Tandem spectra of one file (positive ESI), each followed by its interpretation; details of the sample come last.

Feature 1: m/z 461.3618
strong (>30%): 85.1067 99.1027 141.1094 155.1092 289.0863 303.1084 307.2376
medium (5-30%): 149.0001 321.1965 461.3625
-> Ion formula probably C29H49O4+. This scan alone may not settle the call. Much of the strong signal is not assigned to this ion. Retention time: 22.8 min.

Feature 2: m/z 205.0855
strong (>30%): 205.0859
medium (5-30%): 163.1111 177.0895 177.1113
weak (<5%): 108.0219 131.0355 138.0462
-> Ion formula probably C12H13O3+. This scan alone may not settle the call. Retention time: 23.2 min.

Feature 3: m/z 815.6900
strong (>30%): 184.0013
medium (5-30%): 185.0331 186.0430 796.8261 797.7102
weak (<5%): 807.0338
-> Tentatively the lipid SM 42:2;O2 (C47H93N2O6P, [M+H]+). The selected precursor is its M+2 isotope peak. Estimated probability 0.57. Retention time: 23.1 min.

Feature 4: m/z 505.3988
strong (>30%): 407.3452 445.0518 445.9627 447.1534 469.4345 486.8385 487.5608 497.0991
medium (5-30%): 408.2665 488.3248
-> Ion formula probably C30H53N2O4+. This scan alone may not settle the call. Retention time: 23.0 min.

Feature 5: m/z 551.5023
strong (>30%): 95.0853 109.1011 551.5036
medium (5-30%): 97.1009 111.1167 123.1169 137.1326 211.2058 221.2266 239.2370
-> Ion formula C35H67O4+; adduct and structure open. Estimated probability 1.00. Retention time: 23.1 min.

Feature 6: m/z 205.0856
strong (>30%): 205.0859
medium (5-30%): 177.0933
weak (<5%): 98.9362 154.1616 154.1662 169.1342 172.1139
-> Ion formula probably C12H13O3+. This scan alone may not settle the call. Retention time: 22.6 min.

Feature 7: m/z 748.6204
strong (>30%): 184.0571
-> Ion formula probably C42H87NO7P+. This scan alone may not settle the call. Retention time: 22.7 min.

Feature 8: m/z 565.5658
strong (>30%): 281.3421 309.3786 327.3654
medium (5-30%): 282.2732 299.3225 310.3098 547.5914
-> Ion formula C36H73N2O2+; adduct and structure open. This scan alone may not settle the call. Much of the strong signal is not assigned to this ion. Retention time: 22.7 min.

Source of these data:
Instrument: LTQ Velos ETD
Preparation in this study: Modified Folch (MPLEx) extraction of 200 µL CSF; lipids reconstituted in methanol, CSH C18 UPLC, Velos-ETD Orbitrap, positive mode, HCD and CID fragmentation.
Sample metadata: run type: pooled QC; method: lipidomics LC-MS/MS positive mode
Dataset: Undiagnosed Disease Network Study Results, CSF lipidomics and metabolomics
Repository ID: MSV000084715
